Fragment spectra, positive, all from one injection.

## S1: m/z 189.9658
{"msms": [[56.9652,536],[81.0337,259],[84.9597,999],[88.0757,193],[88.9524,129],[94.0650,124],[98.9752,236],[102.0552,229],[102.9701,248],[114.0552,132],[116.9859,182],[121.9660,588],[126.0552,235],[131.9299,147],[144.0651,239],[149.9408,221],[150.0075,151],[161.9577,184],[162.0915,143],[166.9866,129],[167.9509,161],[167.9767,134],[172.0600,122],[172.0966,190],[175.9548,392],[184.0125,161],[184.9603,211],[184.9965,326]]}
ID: Likely inorganic or metal-containing ion. This scan alone may not settle the call. Eluted at 14 s.

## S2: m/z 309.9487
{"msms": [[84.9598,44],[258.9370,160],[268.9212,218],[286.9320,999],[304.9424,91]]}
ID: Likely inorganic or metal-containing ion. Eluted at 13 s.

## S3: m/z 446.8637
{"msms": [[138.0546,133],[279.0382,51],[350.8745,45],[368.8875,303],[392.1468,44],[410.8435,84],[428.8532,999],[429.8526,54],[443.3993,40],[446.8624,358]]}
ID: Likely inorganic or metal-containing ion. Eluted at 13 s.

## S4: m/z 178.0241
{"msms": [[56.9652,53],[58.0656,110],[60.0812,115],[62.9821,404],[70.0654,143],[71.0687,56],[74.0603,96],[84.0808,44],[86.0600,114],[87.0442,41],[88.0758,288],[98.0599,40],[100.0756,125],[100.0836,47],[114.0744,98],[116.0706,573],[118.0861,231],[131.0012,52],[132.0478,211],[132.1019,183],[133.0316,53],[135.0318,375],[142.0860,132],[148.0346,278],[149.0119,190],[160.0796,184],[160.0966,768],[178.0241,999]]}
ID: No annotation. Eluted at 16 s.

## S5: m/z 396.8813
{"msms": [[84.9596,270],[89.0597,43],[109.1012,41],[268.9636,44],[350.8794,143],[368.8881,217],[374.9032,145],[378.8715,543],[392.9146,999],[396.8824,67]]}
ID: Likely inorganic or metal-containing ion. Eluted at 14 s.

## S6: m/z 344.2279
{"msms": [[57.0339,89,"C3H5O+"],[61.0288,92,"C2H5O2+"],[69.0337,999,"C4H5O+"],[81.0335,86,"C5H5O+"],[83.0492,305,"C5H7O+"],[85.0284,448,"C4H5O2+"],[87.0440,140,"C4H7O2+"],[89.0597,148,"C4H9O2+"],[91.0389,92,"C3H7O3+"],[97.0283,76,"C5H5O2+"],[99.0440,179,"C5H7O2+"],[103.0389,86,"C4H7O3+"],[111.0440,384,"C6H7O2+"],[127.0388,67,"C6H7O3+"],[129.0545,813,"C6H9O3+"],[133.0859,89],[147.0651,515,"C6H11O4+ loss of C8H23NO4"],[165.0757,450,"C6H13O5+ loss of C8H21NO3"],[181.9795,81],[183.0862,799,"C6H15O6+ loss of C8H19NO2"],[192.0464,48],[199.9898,90],[200.9738,50],[201.0517,51],[223.9900,214],[242.0000,54],[326.0209,84],[326.1443,76]]}
ID: Best structure, with high confidence: heptaethylene glycol, OCCOCCOCCOCCOCCOCCOCCO (C14H30O8, [M+NH4]+). This scan alone may not settle the call. Eluted at 14 s.
Structure candidates for C14H30O8 [M+NH4]+, most likely first: 0.93 heptaethylene glycol, OCCOCCOCCOCCOCCOCCOCCO; 0.07 something else

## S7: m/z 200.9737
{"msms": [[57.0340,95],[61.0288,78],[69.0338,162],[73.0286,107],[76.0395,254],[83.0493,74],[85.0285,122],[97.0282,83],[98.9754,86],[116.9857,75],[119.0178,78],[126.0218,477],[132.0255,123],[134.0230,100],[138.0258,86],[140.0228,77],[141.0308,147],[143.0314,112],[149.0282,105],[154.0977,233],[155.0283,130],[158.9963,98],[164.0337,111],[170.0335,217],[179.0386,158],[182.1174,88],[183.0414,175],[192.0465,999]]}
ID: No confident match or formula. Eluted at 14 s.

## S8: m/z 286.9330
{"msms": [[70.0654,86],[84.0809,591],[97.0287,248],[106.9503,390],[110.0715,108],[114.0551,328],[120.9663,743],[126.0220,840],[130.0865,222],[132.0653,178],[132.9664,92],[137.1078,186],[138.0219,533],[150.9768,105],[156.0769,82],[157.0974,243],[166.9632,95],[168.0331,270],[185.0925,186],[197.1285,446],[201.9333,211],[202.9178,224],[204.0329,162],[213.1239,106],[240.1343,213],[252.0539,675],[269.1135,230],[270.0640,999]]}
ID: Small ions: 84.0809 C5H10N+, 70.0654 C4H8N+. Eluted at 15 s.

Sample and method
Organism: Homo sapiens
Acquired on: Q Exactive
Study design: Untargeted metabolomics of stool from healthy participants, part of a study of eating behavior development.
Sample metadata: extract: ethanol-water (9:1); clinical group: healthy; material: stool; method: C18 RP-UHPLC, Q Exactive, positive mode
Data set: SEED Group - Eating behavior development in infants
Keywords: Metabolomics
Repository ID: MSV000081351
